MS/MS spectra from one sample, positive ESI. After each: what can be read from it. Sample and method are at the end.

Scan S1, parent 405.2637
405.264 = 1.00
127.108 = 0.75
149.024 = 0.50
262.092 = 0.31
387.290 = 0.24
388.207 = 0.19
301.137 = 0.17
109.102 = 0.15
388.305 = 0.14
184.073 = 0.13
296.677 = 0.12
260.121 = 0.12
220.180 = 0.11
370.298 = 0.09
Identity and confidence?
Ion formula C24H37O5+; adduct and structure open. A better scan would help confirm this. tR 1.7 min.

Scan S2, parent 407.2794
149.023 = 1.00 C8H5O3+
407.278 = 0.35 precursor
167.032 = 0.17
279.157 = 0.07
129.129 = 0.06
111.116 = 0.05 C8H15+
261.148 = 0.04 C16H21O3+
69.072 = 0.04
389.269 = 0.03
Which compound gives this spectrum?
Ion C24H39O5+, likely [M+H]+ of C24H38O5; structure open. A better scan would help confirm this. tR 1.7 min.

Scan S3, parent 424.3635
239.149 = 1.00 C10H23O6+
424.365 = 0.92 precursor
407.337 = 0.54 C22H47O6+ loss of NH3
149.023 = 0.46
133.086 = 0.21
407.274 = 0.18
89.060 = 0.14
167.034 = 0.07
279.161 = 0.06
177.110 = 0.05
195.122 = 0.03
Which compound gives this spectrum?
Tentatively Laureth-5, CCCCCCCCCCCCOCCOCCOCCOCCOCCO or a related isomer (C22H46O6, [M+NH4]+). tR 1.7 min.
Candidates for C22H46O6 [M+NH4]+, with the chance of each: Laureth-5, CCCCCCCCCCCCOCCOCCOCCOCCOCCO (67%); CCCCCCC(C)CCCCOCCOCCOCCOCCOCCO (5%); CCCCCCCCCC(C)COCCOCCOCCOCCOCCO (4%); CCCCCCCCCCC(C)OCCOCCOCCOCCOCCO (4%); something else (20%)

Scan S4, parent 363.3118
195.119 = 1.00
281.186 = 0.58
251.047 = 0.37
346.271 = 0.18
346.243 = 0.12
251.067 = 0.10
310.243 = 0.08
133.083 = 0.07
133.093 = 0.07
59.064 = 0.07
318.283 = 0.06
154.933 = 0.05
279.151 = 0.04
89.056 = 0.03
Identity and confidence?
Ion formula C20H43O5+; adduct and structure open. A better scan would help confirm this. tR 1.8 min.

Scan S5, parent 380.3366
195.123 = 1.00 C8H19O5+
363.312 = 0.85 C20H43O5+ loss of NH3
380.337 = 0.53 precursor
133.086 = 0.19
102.128 = 0.16
89.061 = 0.13
177.113 = 0.06
151.097 = 0.03
Best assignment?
[M+NH4]+ of C20H42O5; probably 3,6,9,12-Tetraoxatetracosan-1-ol, CCCCCCCCCCCCOCCOCCOCCOCCO or a near isomer. tR 1.8 min.
Candidates for C20H42O5 [M+NH4]+, with the chance of each: 3,6,9,12-Tetraoxatetracosan-1-ol, CCCCCCCCCCCCOCCOCCOCCOCCO (79%); 2-[2-[2-[2-(3-methylundecoxy)ethoxy]ethoxy]ethoxy]ethanol, CCCCCCCCC(C)CCOCCOCCOCCOCCO (4%); something else (17%)

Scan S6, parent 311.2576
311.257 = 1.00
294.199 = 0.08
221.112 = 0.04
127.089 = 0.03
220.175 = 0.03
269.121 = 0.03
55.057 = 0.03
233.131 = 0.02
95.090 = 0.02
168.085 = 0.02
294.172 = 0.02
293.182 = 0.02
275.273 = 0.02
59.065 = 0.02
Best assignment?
Best ion formula, uncertain: C19H35O3+. A better scan would help confirm this. tR 1.9 min.

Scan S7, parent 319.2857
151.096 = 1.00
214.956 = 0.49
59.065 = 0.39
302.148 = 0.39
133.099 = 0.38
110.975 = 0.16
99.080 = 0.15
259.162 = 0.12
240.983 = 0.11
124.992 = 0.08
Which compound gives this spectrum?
Best ion formula, uncertain: C18H39O4+. This ion alone may not settle the call. tR 1.9 min.

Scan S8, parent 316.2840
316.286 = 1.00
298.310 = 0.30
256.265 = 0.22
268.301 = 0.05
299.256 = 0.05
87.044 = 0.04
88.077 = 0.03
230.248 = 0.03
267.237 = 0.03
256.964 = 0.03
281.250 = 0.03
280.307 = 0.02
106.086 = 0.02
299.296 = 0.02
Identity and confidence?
Ion formula C18H38NO3+; adduct and structure open. tR 1.9 min.

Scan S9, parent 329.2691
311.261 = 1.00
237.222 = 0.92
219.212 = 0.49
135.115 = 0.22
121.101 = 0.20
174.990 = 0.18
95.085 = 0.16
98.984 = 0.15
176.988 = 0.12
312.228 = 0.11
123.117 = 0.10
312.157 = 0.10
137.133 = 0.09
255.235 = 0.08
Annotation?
Fragments with one fitting formula: 137.133 C10H17+, 123.117 C9H15+, 121.101 C9H13+, 95.085 C7H11+. No formula scored well. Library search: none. tR 1.9 min.

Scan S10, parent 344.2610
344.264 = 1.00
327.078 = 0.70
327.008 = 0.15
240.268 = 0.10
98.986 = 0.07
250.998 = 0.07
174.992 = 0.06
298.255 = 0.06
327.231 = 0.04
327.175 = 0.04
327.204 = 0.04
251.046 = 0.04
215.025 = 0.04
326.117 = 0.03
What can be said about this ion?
Best ion formula, uncertain: C19H38NO2S+. tR 1.9 min.

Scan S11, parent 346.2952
329.267 = 1.00
311.257 = 0.67 C19H35O3+ loss of H2O + NH3
237.220 = 0.54 C16H29O+
219.211 = 0.29 C16H27+
346.297 = 0.19 precursor
255.232 = 0.13 C16H31O2+ loss of C3H9NO2
121.101 = 0.11 C9H13+
135.118 = 0.09 C10H15+
329.007 = 0.09
149.132 = 0.05 C11H17+
81.071 = 0.04
163.145 = 0.04
83.087 = 0.04
97.102 = 0.04
Identity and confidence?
Ion formula C19H40NO4+; adduct and structure open. tR 2.0 min.

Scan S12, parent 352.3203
352.322 = 1.00 precursor
335.295 = 0.46 C22H39O2+ loss of NH3
74.097 = 0.12
317.275 = 0.07
81.072 = 0.05
317.293 = 0.04
149.021 = 0.04
137.138 = 0.04
307.294 = 0.04
279.096 = 0.03
195.134 = 0.03
237.183 = 0.03
151.152 = 0.03
109.104 = 0.03
Which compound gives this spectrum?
Ion formula C22H42NO2+; adduct and structure open. A better scan would help confirm this. tR 2.0 min.

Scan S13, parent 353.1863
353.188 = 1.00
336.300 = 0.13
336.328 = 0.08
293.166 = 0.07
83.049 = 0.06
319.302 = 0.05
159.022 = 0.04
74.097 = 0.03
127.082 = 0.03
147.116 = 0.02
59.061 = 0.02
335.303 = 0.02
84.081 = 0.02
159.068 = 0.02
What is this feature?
Best ion formula, uncertain: C21H25N2O3+. tR 2.0 min.

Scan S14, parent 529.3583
529.358 = 1.00 precursor
408.294 = 0.38 C24H42NO2S+
122.071 = 0.31 C6H8N3+
126.037 = 0.02 C6H8NS+
Identity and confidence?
Ion C30H49N4O2S+, likely [M]+ of C30H49N4O2S; structure open. tR 2.1 min.
Candidates for C30H49N4O2S [M]+, with the chance of each: CCCCCCCCC=CCCCCCCCC(=O)OCCc1sc[n+](Cc2cnc(C)nc2N)c1C (in silico) (14%); something else (86%)

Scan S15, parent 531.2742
531.274 = 1.00 precursor
119.085 = 0.49 C9H11+
133.064 = 0.09 C9H9O+
397.201 = 0.08 C24H29O5+
411.181 = 0.06 C24H27O6+
263.126 = 0.05
307.117 = 0.04 C16H19O6+
235.148 = 0.03 C18H19+
243.101 = 0.02 C15H15O3+
Which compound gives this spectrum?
Best ion formula, uncertain: C33H39O6+. This ion alone may not settle the call. tR 2.1 min.

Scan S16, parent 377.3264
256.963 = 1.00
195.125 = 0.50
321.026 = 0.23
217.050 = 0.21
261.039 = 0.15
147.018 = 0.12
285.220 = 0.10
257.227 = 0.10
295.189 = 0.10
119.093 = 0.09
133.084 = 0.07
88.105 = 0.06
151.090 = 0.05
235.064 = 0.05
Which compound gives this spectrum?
Best ion formula, uncertain: C21H45O5+. A better scan would help confirm this. tR 2.1 min.

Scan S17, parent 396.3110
379.283 = 1.00 C23H39O4+ loss of NH3
287.236 = 0.65 C20H31O+
396.311 = 0.63 precursor
379.333 = 0.38
269.227 = 0.31 C20H29+
361.277 = 0.28
203.177 = 0.21
197.129 = 0.19
196.125 = 0.16 C15H16+•
295.193 = 0.15
245.230 = 0.13
189.166 = 0.11
121.102 = 0.11 C9H13+
133.099 = 0.11
Best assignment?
Tentatively the lipid MG 20:4 (C23H38O4, [M+NH4]+). A better scan would help confirm this. tR 2.1 min.

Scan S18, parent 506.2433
489.217 = 1.00 C23H39O7P2+ loss of NH3
377.091 = 0.85 C15H23O7P2+
433.154 = 0.64 C19H31O7P2+ loss of C4H11N
506.241 = 0.30 precursor
321.029 = 0.25 C11H15O7P2+
147.021 = 0.07 C5H8O3P+
365.303 = 0.05
Best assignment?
Ion C23H42NO7P2+, likely [M+NH4]+ of C23H38O7P2; structure open. tR 2.1 min.
Candidates for C23H38O7P2 [M+NH4]+, with the chance of each: CC(C)(C)c1cc(C(C)(C)C)c(OP2OCC3(CO2)COP(=O)(O)OC3)c(C(C)(C)C)c1 (in silico) (18%); something else (82%)

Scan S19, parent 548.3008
531.274 = 1.00 C33H39O6+ loss of NH3
119.086 = 0.47 C9H11+
548.300 = 0.30 precursor
397.202 = 0.20 C24H29O5+
263.128 = 0.19 C15H19O4+
133.065 = 0.12 C9H9O+
411.181 = 0.11 C24H27O6+
307.118 = 0.07 C16H19O6+
235.149 = 0.04 C18H19+
What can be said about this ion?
Ion C33H42NO6+, likely [M+NH4]+ of C33H38O6; structure open. tR 2.1 min.

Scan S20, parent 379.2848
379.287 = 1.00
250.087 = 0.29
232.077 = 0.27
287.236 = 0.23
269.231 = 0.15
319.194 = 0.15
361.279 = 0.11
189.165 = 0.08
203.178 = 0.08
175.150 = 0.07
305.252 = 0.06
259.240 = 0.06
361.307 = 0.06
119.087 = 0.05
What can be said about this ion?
No formula scored well. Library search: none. tR 2.2 min.

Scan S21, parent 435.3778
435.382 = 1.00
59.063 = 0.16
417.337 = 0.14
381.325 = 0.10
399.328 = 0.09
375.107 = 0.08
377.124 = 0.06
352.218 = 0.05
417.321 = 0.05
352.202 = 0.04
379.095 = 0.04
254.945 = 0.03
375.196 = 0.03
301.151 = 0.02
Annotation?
Best ion formula, uncertain: C23H51N2O5+. This ion alone may not settle the call. tR 2.2 min.

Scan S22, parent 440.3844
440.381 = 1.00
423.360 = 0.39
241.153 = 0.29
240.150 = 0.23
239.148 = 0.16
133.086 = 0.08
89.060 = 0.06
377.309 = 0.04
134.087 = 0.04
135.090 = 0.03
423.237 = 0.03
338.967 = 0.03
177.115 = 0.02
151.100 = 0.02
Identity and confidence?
Fragments with one fitting formula: 133.086 C6H13O3+, 89.060 C4H9O2+. No formula scored well. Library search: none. tR 2.2 min.

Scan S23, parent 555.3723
555.372 = 1.00 precursor
434.311 = 0.24 C26H44NO2S+
122.072 = 0.19 C6H8N3+
126.036 = 0.02
477.109 = 0.01
Best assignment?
Best ion formula, uncertain: C32H51N4O2S+. tR 2.2 min.
Candidates for C32H51N4O2S [M]+, with the chance of each: CCCCCC=CCC=CCCCCCCCCCC(=O)OCCc1sc[n+](Cc2cnc(C)nc2N)c1C (in silico) (11%); CCCCCC=CCC=CCCCCCCCCCC(=O)Nc1nc(C)ncc1C[n+]1csc(CCO)c1C (in silico) (4%); something else (85%)

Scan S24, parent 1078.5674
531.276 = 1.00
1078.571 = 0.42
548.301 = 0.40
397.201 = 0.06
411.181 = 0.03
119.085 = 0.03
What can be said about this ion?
Best ion formula, uncertain: C66H80NO12+. This ion alone may not settle the call. Some main peaks are unassigned, so the spectrum may be mixed. tR 2.2 min.

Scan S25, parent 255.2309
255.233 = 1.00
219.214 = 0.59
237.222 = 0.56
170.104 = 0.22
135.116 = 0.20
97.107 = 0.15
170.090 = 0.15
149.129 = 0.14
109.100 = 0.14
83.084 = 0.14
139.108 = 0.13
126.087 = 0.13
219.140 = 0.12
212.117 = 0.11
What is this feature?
No formula scored well. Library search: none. tR 2.2 min.

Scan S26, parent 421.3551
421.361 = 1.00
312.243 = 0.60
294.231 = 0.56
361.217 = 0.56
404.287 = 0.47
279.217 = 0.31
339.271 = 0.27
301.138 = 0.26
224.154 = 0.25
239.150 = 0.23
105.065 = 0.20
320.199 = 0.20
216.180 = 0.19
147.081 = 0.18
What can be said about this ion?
Fragments with one fitting formula: 105.065 C3H9N2O2+. No formula scored well. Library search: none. tR 2.2 min.

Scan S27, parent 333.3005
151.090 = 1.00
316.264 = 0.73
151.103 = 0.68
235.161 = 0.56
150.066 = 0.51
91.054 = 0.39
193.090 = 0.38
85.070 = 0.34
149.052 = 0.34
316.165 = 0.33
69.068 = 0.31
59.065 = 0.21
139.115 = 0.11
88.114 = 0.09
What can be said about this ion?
Ion formula C19H41O4+; adduct and structure open. A better scan would help confirm this. tR 2.2 min.

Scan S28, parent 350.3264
151.096 = 1.00 C6H15O4+
350.326 = 0.52 precursor
333.300 = 0.49 C19H41O4+ loss of NH3
89.061 = 0.22
133.086 = 0.08
Best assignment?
Tentatively 2-[2-(2-tridecoxyethoxy)ethoxy]ethanol, CCCCCCCCCCCCCOCCOCCOCCO or a related isomer (C19H40O4, [M+NH4]+). Likely class: Organooxygen compounds. tR 2.2 min.
Candidates for C19H40O4 [M+NH4]+, with the chance of each: 2-[2-(2-tridecoxyethoxy)ethoxy]ethanol, CCCCCCCCCCCCCOCCOCCOCCO (51%); something else (49%)

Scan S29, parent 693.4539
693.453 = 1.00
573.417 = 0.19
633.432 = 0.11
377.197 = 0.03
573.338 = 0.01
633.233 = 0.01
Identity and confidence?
Best ion formula, uncertain: C34H70KO11+. This ion alone may not settle the call. tR 2.3 min.

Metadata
Species: Homo sapiens
Material: HuH-7_Lok liver cell line cells
Medium: delipidated serum DMEM
Treatment: BSA-oleate
Genotype: PPP1R3B knockdown (shRNA)
Dose: 200 µM oleate for 24 h
Strain: HuH-7_Lok
Data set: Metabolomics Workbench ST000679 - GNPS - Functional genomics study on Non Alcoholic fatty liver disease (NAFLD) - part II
